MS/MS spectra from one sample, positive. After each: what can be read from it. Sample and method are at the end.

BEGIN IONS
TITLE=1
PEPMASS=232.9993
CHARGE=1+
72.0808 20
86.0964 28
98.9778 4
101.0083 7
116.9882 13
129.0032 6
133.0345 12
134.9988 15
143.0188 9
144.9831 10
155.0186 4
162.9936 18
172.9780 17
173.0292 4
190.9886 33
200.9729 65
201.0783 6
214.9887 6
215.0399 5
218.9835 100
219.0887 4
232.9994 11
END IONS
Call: Mass differences fit CH4O to 200.9729, C2H2O to 190.9886, C2H4O2 to 172.9780. Elutes at 0.3 min.

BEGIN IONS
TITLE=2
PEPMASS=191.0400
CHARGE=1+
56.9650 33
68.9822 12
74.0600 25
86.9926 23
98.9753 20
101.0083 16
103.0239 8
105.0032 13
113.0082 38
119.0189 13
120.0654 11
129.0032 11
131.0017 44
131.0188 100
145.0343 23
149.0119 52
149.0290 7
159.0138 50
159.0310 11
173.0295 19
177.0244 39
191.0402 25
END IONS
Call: Mass differences fit H2O to 173.0295, CH4O to 159.0138, CH2O2 to 145.0343, C2H4O2 to 131.0188. Small ions: 120.0654 C4H10NO3+. Elutes at 0.3 min.

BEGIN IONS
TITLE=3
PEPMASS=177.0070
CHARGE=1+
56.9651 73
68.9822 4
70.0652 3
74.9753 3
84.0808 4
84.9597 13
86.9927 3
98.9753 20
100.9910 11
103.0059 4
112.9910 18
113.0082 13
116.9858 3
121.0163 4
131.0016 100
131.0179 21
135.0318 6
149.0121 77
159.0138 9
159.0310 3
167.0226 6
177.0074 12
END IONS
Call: Likely metal adduct ion. Elutes at 0.3 min.

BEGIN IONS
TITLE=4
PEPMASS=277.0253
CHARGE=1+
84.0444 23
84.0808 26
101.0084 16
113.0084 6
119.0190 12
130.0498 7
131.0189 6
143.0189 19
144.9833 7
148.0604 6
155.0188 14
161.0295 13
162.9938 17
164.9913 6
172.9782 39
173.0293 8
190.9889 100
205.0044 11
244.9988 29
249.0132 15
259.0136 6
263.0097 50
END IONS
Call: Mass differences fit CH4O to 244.9988. Small ions: 130.0498 C5H8NO3+, 84.0444 C4H6NO+. Often a marker: 84.0444 (glutamate or glutamine fragment); isomers are possible. Candidate ion formulas, none certain: C10H10N2NaO4S+ 0.17. Elutes at 0.4 min.

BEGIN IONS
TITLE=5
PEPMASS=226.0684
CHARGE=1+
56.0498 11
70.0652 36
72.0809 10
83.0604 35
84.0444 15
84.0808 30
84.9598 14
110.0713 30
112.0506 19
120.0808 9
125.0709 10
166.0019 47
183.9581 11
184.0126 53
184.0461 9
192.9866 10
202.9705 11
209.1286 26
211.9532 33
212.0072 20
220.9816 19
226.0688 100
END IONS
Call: Ion formula probably C8H13NNaO5+. This scan alone may not settle the call. Elutes at 0.4 min.

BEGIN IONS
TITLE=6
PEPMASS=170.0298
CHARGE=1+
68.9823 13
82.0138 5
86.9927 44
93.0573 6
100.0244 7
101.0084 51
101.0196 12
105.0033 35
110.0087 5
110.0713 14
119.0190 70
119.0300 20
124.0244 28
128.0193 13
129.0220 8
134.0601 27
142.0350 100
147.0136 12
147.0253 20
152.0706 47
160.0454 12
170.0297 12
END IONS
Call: Mass differences fit CO to 142.0350, C2H2O to 128.0193, CH2O2 to 124.0244. Elutes at 0.4 min.

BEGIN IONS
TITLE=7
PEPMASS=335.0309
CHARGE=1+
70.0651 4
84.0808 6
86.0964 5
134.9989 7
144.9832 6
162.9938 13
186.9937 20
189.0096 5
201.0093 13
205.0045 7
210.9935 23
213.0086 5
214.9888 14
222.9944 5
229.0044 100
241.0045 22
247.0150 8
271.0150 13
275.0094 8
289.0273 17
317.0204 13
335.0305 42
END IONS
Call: Mass differences fit H2O to 317.0204, CH2O2 + H2O to 271.0150. Candidate ion formulas, none certain: C9H16KN2O7S+ 0.67. The first would be C9H16N2O7S as [M+K]+. Assuming C9H16KN2O7S+: assigned ions: 317.0204 C9H14KN2O6S+, 275.0094 C7H12KN2O5S+, 271.0150 C8H12KN2O4S+, 247.0150 C6H12KN2O4S+, 241.0045 C7H10KN2O3S+, 229.0044 C6H10KN2O3S+, 222.9944 C7H8KN2O2S+, 214.9888 C5H8KN2O3S+, 213.0086 C6H10KN2O2S+, 210.9935 C6H8KN2O2S+, 205.0045 C4H10KN2O3S+, 201.0093 C5H10KN2O2S+, 189.0096 C4H10KN2O2S+, 186.9937 C4H8KN2O2S+, 162.9938 C2H8KN2O2S+, 144.9832 C2H6KN2OS+, 86.0964 C5H12N+, 84.0808 C5H10N+, 70.0651 C4H8N+. Elutes at 0.4 min.

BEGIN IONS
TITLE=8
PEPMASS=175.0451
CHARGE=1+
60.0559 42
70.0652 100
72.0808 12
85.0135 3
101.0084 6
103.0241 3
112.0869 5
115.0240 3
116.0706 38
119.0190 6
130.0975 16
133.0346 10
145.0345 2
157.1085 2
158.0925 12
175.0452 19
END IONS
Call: Unassigned. Elutes at 0.4 min.

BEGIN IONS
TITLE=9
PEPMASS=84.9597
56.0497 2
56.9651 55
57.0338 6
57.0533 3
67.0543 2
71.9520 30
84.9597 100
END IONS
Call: Mass differences fit CO to 56.9651. Elutes at 0.4 min.

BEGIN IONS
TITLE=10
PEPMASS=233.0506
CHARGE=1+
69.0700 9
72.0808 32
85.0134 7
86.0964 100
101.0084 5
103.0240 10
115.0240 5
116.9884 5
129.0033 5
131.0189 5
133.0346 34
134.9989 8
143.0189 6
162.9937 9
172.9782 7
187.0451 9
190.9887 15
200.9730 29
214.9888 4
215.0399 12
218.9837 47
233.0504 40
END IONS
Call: Mass differences fit H2O to 215.0399. Elutes at 0.4 min.

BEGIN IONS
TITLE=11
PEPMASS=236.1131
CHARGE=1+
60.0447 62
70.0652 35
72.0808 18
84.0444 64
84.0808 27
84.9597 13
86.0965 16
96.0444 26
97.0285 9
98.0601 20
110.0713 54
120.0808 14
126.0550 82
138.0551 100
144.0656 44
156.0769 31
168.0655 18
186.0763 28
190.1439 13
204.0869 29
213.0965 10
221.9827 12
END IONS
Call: Tentatively Methyl 2-acetamido-2-deoxy-glucopyranoside, COC1OC(CO)C(O)C(O)C1NC(C)=O or a related isomer (C9H17NO6, [M+H]+). Elutes at 0.4 min.
Ranked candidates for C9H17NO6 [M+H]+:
  Methyl 2-acetamido-2-deoxy-glucopyranoside, COC1OC(CO)C(O)C(O)C1NC(C)=O: 20%
  COC1C(O)C(CO)OC(O)C1NC(C)=O: 3%
  something else: 77%
Peak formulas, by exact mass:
  60.0447 C2H6NO+ (loss of C7H12O5)
  70.0652 C4H8N+ (loss of C5H10O6)
  72.0808 C4H10N+ (loss of C5H8O6)
  84.0444 C4H6NO+ (loss of C5H12O5)
  84.0808 C5H10N+ (loss of C4H8O6)
  86.0965 C5H12N+ (loss of C4H6O6)
  96.0444 C5H6NO+ (loss of C4H12O5)
  97.0285 C5H5O2+ (loss of C4H13NO4)
  98.0601 C5H8NO+ (loss of C4H10O5)
  120.0808 C8H10N+ (loss of CH8O6)
  126.0550 C6H8NO2+ (loss of C3H10O4)
  138.0551 C7H8NO2+ (loss of C2H10O4)
  144.0656 C6H10NO3+ (loss of C3H8O3)
  168.0655 C8H10NO3+ (loss of CH8O3)
  186.0763 C8H12NO4+ (loss of CH6O2)
  204.0869 C8H14NO5+ (loss of CH4O)

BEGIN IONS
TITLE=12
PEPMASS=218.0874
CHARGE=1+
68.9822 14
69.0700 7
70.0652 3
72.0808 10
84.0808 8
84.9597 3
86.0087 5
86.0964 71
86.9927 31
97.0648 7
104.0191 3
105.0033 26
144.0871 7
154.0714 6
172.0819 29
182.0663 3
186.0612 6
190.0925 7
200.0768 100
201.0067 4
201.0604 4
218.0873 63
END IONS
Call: Mass differences fit H2O to 200.0768, CH2O2 to 172.0819. Elutes at 0.4 min.

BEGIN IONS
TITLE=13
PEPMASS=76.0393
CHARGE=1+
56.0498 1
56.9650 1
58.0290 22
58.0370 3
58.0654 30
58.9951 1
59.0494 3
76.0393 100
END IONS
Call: Ion C2H6NO2+, likely [M+H]+ of C2H5NO2; structure open. Elutes at 0.4 min.

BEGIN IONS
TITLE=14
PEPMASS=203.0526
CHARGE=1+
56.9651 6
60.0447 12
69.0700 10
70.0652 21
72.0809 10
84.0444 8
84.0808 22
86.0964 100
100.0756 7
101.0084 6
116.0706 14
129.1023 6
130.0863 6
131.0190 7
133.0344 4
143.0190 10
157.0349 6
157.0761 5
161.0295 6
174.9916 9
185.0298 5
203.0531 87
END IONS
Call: Small ions: 84.0444 C4H6NO+, 60.0447 C2H6NO+. Elutes at 0.4 min.

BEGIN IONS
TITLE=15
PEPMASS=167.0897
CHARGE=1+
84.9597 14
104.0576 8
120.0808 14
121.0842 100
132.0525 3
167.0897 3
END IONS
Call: Ion formula probably C9H12NO2+. The selected precursor is its M+1 isotope peak. Elutes at 0.4 min.

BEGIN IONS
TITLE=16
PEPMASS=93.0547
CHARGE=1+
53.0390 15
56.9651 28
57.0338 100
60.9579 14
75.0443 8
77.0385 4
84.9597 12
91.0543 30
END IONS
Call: [M+H]+ of C3H8O3; best candidate, uncertain: Glycerol, OCC(O)CO. Class: Organooxygen compounds. Elutes at 0.4 min.
Ranked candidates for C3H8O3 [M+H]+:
  Glycerol, OCC(O)CO: 57%
  something else: 43%
Peak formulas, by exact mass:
  57.0338 C3H5O+ (loss of 2 H2O)
  75.0443 C3H7O2+ (loss of H2O)

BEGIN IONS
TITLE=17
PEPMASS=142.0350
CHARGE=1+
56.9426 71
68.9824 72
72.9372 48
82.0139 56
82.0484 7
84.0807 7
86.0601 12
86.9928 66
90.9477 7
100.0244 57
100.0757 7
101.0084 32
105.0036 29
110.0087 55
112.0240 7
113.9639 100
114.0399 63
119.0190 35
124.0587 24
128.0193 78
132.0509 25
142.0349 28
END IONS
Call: Mass differences fit CO to 114.0399, CH4O to 110.0087, C2H2O to 100.0244, C2H4O2 to 82.0139. Elutes at 0.5 min.

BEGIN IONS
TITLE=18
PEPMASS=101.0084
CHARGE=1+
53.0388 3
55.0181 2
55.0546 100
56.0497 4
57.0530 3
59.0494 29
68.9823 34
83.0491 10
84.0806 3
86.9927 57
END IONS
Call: Likely magnesium adduct ion: MgC2H5O3+. This scan alone may not settle the call. Elutes at 0.5 min.

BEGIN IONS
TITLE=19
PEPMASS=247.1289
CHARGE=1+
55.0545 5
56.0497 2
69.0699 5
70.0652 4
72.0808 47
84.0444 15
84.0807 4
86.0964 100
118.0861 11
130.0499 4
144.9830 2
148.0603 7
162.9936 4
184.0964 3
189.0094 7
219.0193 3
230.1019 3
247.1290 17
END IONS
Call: Tentatively Val-Glu, CC(C)C(N)C(=O)NC(CCC(=O)O)C(=O)O or a related isomer (C10H18N2O5, [M+H]+). Elutes at 0.5 min.
Ranked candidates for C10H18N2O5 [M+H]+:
  Val-Glu, CC(C)C(N)C(=O)NC(CCC(=O)O)C(=O)O: 70%
  something else: 30%
Peak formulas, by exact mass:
  55.0545 C4H7+ (loss of C6H12N2O5)
  69.0699 C5H9+ (loss of C5H10N2O5)
  70.0652 C4H8N+ (loss of C6H11NO5)
  72.0808 C4H10N+ (loss of C6H9NO5)
  84.0444 C4H6NO+ (loss of C6H13NO4)
  84.0807 C5H10N+ (loss of C5H9NO5)
  86.0964 C5H12N+ (loss of C5H7NO5)
  118.0861 C5H12NO2+ (loss of C5H7NO3)
  148.0603 C5H10NO4+ (loss of C5H9NO)
  247.1290 C10H19N2O5+ precursor

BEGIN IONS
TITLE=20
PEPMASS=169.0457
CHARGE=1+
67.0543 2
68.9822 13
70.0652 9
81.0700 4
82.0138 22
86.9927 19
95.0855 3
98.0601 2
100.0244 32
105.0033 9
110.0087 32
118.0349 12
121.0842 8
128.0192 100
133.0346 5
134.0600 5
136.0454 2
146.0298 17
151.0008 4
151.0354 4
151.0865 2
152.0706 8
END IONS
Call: Likely magnesium adduct ion: MgC5H9N2O3+. This scan alone may not settle the call. Elutes at 0.5 min.

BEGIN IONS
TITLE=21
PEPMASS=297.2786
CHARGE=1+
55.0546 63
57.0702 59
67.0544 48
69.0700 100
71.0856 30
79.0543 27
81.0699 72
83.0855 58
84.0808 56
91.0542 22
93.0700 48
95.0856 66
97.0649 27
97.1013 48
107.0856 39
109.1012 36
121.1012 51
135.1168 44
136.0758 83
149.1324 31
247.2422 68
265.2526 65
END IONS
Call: Mass differences fit CH4O to 265.2526. Small ions: 109.1012 C8H13+, 97.1013 C7H13+, 97.0649 C6H9O+, 95.0856 C7H11+, 93.0700 C7H9+, 91.0542 C7H7+, 84.0808 C5H10N+, 83.0855 C6H11+, 81.0699 C6H9+, 79.0543 C6H7+, 71.0856 C5H11+, 69.0700 C5H9+, 67.0544 C5H7+, 57.0702 C4H9+, 55.0546 C4H7+. Often a marker: 91.0542 (benzyl or tropylium), 84.0808 (lysine or pipecolate immonium); isomers are possible. Elutes at 0.5 min.

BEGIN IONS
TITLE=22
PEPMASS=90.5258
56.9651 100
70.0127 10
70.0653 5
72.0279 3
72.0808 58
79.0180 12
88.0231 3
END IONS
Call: Unknown. Elutes at 0.5 min.

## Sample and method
Organism or sample type: Mus musculus
Mass spectrometer: Q Exactive
Material: colon contents
Method: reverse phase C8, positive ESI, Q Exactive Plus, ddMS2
Treatment: Trypanosoma cruzi infection
Time: 12 days post infection
Title: Mice GIMap Large-Intestine Positive
